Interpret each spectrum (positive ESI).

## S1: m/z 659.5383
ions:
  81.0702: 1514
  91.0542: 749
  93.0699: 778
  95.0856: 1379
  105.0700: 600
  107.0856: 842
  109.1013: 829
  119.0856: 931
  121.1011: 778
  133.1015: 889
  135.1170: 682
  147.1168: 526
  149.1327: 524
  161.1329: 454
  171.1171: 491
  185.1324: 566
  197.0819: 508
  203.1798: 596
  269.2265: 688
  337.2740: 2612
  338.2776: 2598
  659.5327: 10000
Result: Small ions: 171.1171 C13H15+, 161.1329 C12H17+, 149.1327 C11H17+, 147.1168 C11H15+, 135.1170 C10H15+, 133.1015 C10H13+, 119.0856 C9H11+, 109.1013 C8H13+, 107.0856 C8H11+, 105.0700 C8H9+, 95.0856 C7H11+, 93.0699 C7H9+, 91.0542 C7H7+, 81.0702 C6H9+. It comes off at 683 s.

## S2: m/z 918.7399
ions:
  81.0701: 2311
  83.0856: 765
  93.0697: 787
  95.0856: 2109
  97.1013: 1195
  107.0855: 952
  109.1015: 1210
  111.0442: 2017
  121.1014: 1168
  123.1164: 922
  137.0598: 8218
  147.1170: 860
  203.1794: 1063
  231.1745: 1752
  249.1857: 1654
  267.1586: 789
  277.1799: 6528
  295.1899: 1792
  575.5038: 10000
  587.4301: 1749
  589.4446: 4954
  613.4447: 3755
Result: Small ions: 147.1170 C11H15+, 123.1164 C9H15+, 111.0442 C6H7O2+, 109.1015 C8H13+, 107.0855 C8H11+, 97.1013 C7H13+, 95.0856 C7H11+, 93.0697 C7H9+, 83.0856 C6H11+, 81.0701 C6H9+. It comes off at 684 s.

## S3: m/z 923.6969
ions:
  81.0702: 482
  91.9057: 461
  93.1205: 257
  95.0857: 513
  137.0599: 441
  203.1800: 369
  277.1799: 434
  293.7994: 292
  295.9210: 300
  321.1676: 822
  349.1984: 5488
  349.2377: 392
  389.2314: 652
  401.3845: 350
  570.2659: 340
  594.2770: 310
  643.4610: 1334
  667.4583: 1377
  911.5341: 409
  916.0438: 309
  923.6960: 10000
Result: Tentative composition C55H96NaO9+. It comes off at 684 s.
Annotated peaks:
  m/z 81.0702 C6H9+
  m/z 95.0857 C7H11+
  m/z 137.0599 C8H9O2+
  m/z 203.1800 C15H23+
  m/z 277.1799 C17H25O3+
  m/z 321.1676 C16H26NaO5+
  m/z 349.1984 C18H30NaO5+
  m/z 349.2377 C21H33O4+
  m/z 923.6960 precursor

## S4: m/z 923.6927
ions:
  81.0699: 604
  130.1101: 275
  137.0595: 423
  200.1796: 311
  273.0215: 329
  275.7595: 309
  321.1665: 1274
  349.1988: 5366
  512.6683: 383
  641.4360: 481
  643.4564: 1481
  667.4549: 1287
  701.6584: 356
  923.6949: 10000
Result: Tentative composition C55H96NaO9+. It comes off at 685 s.
Annotated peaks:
  m/z 81.0699 C6H9+
  m/z 137.0595 C8H9O2+
  m/z 273.0215 C8H10NaO9+
  m/z 321.1665 C16H26NaO5+
  m/z 349.1988 C18H30NaO5+
  m/z 667.4549 C39H64NaO7+
  m/z 923.6949 precursor

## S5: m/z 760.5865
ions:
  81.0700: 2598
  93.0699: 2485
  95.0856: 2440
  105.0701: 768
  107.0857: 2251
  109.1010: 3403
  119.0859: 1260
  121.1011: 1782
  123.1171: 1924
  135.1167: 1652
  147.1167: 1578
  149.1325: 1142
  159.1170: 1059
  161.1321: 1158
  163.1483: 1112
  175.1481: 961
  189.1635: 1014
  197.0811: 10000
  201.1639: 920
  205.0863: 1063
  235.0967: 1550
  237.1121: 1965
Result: Small ions: 163.1483 C12H19+, 161.1321 C12H17+, 159.1170 C12H15+, 149.1325 C11H17+, 147.1167 C11H15+, 135.1167 C10H15+, 123.1171 C9H15+, 119.0859 C9H11+, 109.1010 C8H13+, 107.0857 C8H11+, 105.0701 C8H9+, 95.0856 C7H11+, 93.0699 C7H9+, 81.0700 C6H9+. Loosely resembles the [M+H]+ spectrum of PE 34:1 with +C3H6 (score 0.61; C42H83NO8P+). It comes off at 688 s.

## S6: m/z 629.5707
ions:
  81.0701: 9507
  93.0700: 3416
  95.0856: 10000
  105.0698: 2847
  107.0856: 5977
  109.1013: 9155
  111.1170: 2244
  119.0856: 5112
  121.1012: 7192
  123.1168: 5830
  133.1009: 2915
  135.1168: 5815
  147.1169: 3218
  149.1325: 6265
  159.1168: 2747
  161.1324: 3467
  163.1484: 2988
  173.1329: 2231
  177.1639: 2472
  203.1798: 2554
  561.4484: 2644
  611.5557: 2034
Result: Candidate ion formulas, none certain: C38H77O6+ (score 0.52, explains 96%). If right, neutral C38H76O6, [M+H]+. If C38H77O6+: assigned ions: 203.1798 C15H23+, 177.1639 C13H21+, 173.1329 C13H17+, 163.1484 C12H19+, 161.1324 C12H17+, 159.1168 C12H15+, 149.1325 C11H17+, 147.1169 C11H15+, 135.1168 C10H15+, 133.1009 C10H13+, 123.1168 C9H15+, 119.0856 C9H11+, 111.1170 C8H15+, 109.1013 C8H13+, 107.0856 C8H11+, 105.0698 C8H9+, 95.0856 C7H11+, 93.0700 C7H9+, 81.0701 C6H9+. It comes off at 690 s.

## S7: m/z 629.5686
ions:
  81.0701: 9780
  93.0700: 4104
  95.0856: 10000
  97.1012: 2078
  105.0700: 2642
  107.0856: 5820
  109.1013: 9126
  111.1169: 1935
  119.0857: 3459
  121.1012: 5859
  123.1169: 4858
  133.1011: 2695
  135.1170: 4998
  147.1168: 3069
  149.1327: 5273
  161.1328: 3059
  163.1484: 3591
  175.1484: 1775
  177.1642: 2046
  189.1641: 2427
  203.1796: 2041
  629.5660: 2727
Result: Candidate ion formulas, none certain: C45H73O+ (score 0.69, explains 100%). If right, neutral C45H72O, [M+H]+. If C45H73O+: fragments: 203.1796 C15H23+, 189.1641 C14H21+, 177.1642 C13H21+, 175.1484 C13H19+, 163.1484 C12H19+, 161.1328 C12H17+, 149.1327 C11H17+, 147.1168 C11H15+, 135.1170 C10H15+, 133.1011 C10H13+, 123.1169 C9H15+, 119.0857 C9H11+, 111.1169 C8H15+, 109.1013 C8H13+, 107.0856 C8H11+, 105.0700 C8H9+, 97.1012 C7H13+, 95.0856 C7H11+, 93.0700 C7H9+, 81.0701 C6H9+. It comes off at 691 s.

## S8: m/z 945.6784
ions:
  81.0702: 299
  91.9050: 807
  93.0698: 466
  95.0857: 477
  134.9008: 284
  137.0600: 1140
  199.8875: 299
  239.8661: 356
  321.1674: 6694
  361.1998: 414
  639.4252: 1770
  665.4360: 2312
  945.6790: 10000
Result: Small ions: 137.0600 C8H9O2+, 95.0857 C7H11+, 93.0698 C7H9+. It comes off at 693 s.

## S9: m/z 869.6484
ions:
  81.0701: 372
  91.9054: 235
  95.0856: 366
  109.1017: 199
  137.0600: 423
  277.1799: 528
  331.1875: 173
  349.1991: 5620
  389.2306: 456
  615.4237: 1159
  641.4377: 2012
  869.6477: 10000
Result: Small ions: 137.0600 C8H9O2+, 95.0856 C7H11+, 81.0701 C6H9+. It comes off at 693 s.

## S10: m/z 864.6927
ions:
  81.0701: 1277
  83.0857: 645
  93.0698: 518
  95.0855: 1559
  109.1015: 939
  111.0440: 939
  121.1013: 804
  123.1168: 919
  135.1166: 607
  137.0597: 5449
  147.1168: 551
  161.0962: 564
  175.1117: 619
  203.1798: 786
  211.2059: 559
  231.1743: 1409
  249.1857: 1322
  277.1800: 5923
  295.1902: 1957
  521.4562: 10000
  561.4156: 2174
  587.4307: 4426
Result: Small ions: 147.1168 C11H15+, 135.1166 C10H15+, 123.1168 C9H15+, 111.0440 C6H7O2+, 109.1015 C8H13+, 95.0855 C7H11+, 93.0698 C7H9+, 83.0857 C6H11+, 81.0701 C6H9+. It comes off at 693 s.

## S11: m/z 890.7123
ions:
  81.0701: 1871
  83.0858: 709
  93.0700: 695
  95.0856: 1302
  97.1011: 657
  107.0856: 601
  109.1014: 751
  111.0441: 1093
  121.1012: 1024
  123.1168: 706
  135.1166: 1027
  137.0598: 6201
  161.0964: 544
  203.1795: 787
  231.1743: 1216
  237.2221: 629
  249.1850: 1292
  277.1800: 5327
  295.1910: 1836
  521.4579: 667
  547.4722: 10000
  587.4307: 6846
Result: Small ions: 135.1166 C10H15+, 123.1168 C9H15+, 111.0441 C6H7O2+, 109.1014 C8H13+, 107.0856 C8H11+, 97.1011 C7H13+, 95.0856 C7H11+, 93.0700 C7H9+, 83.0858 C6H11+, 81.0701 C6H9+. It comes off at 694 s.

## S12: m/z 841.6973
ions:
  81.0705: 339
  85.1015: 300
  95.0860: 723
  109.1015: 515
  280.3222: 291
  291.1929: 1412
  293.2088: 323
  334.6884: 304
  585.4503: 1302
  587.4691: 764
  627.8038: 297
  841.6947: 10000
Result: Small ions: 109.1015 C8H13+, 95.0860 C7H11+, 85.1015 C6H13+, 81.0705 C6H9+. It comes off at 694 s.

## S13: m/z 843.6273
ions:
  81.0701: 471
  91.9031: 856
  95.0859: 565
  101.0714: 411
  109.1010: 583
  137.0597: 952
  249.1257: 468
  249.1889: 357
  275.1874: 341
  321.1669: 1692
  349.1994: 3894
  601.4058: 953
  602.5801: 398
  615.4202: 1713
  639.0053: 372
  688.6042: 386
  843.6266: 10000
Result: Small ions: 109.1010 C8H13+, 101.0714 C4H9N2O+, 95.0859 C7H11+, 81.0701 C6H9+. It comes off at 695 s.

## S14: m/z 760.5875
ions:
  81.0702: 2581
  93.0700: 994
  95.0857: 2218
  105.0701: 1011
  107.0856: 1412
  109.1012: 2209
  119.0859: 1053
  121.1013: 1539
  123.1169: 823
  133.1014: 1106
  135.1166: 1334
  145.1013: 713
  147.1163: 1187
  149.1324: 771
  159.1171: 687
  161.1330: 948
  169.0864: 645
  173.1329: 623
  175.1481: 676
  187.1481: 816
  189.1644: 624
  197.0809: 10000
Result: Tentative composition C49H78NO5+. The call may need more than this one scan. (p = 0.60). It comes off at 699 s.
Annotated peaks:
  m/z 81.0702 C6H9+
  m/z 93.0700 C7H9+
  m/z 95.0857 C7H11+
  m/z 105.0701 C8H9+
  m/z 107.0856 C8H11+
  m/z 109.1012 C8H13+
  m/z 119.0859 C9H11+
  m/z 123.1169 C9H15+
  m/z 133.1014 C10H13+
  m/z 135.1166 C10H15+
  m/z 145.1013 C11H13+
  m/z 147.1163 C11H15+
  m/z 149.1324 C11H17+
  m/z 159.1171 C12H15+
  m/z 161.1330 C12H17+
  m/z 169.0864 C9H13O3+
  m/z 173.1329 C13H17+
  m/z 175.1481 C13H19+
  m/z 187.1481 C14H19+
  m/z 189.1644 C14H21+
  m/z 197.0809 C10H13O4+

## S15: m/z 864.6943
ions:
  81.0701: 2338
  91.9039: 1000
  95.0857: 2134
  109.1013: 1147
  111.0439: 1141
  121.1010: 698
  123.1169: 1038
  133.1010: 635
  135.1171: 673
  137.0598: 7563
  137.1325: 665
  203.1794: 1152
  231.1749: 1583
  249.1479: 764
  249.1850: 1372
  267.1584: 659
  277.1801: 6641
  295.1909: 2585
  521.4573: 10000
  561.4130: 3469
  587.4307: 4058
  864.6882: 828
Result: Small ions: 137.1325 C10H17+, 135.1171 C10H15+, 133.1010 C10H13+, 123.1169 C9H15+, 111.0439 C6H7O2+, 109.1013 C8H13+, 95.0857 C7H11+, 81.0701 C6H9+. It comes off at 699 s.

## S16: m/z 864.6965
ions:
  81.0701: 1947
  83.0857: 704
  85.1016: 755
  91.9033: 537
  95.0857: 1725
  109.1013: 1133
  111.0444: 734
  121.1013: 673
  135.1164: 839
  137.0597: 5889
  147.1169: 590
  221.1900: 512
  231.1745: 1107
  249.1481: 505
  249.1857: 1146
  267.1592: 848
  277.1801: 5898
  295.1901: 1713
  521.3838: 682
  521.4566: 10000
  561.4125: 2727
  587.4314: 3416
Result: Small ions: 147.1169 C11H15+, 135.1164 C10H15+, 111.0444 C6H7O2+, 109.1013 C8H13+, 95.0857 C7H11+, 85.1016 C6H13+, 83.0857 C6H11+, 81.0701 C6H9+. It comes off at 699 s.

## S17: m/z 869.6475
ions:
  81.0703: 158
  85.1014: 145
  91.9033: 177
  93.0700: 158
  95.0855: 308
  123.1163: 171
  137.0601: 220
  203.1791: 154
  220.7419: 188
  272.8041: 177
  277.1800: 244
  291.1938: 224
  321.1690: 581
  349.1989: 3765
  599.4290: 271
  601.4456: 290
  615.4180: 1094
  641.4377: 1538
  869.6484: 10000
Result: Small ions: 137.0601 C8H9O2+, 95.0855 C7H11+. It comes off at 700 s.

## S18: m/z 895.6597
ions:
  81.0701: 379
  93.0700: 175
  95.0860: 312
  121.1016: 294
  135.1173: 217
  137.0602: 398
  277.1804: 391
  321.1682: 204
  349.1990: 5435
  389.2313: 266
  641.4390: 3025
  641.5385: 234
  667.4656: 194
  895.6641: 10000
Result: Small ions: 137.0602 C8H9O2+, 95.0860 C7H11+, 81.0701 C6H9+. It comes off at 701 s.

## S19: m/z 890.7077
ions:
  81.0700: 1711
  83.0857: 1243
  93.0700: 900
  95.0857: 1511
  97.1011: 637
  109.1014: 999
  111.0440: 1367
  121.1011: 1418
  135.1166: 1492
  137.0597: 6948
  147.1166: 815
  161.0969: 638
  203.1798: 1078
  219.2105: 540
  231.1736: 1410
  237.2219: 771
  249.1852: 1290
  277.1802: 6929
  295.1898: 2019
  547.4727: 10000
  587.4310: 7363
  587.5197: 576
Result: Small ions: 147.1166 C11H15+, 135.1166 C10H15+, 111.0440 C6H7O2+, 109.1014 C8H13+, 97.1011 C7H13+, 95.0857 C7H11+, 93.0700 C7H9+, 83.0857 C6H11+, 81.0700 C6H9+. It comes off at 701 s.

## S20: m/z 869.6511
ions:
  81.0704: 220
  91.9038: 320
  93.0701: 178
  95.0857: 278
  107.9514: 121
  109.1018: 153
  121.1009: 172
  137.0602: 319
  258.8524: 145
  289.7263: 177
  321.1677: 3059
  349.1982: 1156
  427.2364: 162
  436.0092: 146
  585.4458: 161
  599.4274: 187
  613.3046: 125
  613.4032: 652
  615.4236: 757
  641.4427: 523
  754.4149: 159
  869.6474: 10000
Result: Small ions: 137.0602 C8H9O2+, 95.0857 C7H11+, 93.0701 C7H9+, 81.0704 C6H9+. It comes off at 702 s.

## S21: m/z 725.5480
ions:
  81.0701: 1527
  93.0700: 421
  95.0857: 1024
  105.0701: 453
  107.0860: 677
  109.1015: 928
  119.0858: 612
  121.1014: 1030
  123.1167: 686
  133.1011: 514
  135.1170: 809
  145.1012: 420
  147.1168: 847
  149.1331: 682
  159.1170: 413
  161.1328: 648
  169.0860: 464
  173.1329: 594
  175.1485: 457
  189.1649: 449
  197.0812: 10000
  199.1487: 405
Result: Candidate ion formulas, none certain: C42H78O7P+ (score 0.78, explains 96%); C44H73N2O6+ (score 0.15, explains 96%). If right, neutral C42H77O7P, [M+H]+. If C42H78O7P+: fragments: 199.1487 C15H19+, 197.0812 C10H13O4+, 189.1649 C14H21+, 175.1485 C13H19+, 173.1329 C13H17+, 169.0860 C9H13O3+, 161.1328 C12H17+, 159.1170 C12H15+, 149.1331 C11H17+, 147.1168 C11H15+, 145.1012 C11H13+, 135.1170 C10H15+, 133.1011 C10H13+, 123.1167 C9H15+, 119.0858 C9H11+, 109.1015 C8H13+, 107.0860 C8H11+, 105.0701 C8H9+, 95.0857 C7H11+, 93.0700 C7H9+, 81.0701 C6H9+. It comes off at 703 s.

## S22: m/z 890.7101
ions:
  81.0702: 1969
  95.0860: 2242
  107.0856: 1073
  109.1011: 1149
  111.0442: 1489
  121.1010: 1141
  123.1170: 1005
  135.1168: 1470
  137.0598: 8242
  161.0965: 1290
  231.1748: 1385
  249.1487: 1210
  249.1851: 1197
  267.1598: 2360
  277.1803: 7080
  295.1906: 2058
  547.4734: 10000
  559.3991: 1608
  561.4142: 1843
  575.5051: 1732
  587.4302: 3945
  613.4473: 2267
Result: Small ions: 135.1168 C10H15+, 123.1170 C9H15+, 111.0442 C6H7O2+, 109.1011 C8H13+, 107.0856 C8H11+, 95.0860 C7H11+, 81.0702 C6H9+. It comes off at 704 s.

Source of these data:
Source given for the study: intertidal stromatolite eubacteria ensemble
Mass spectrometer: Q Exactive
Preparation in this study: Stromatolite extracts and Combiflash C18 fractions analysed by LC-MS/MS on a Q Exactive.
Sample metadata: setting: intertidal pool
Study: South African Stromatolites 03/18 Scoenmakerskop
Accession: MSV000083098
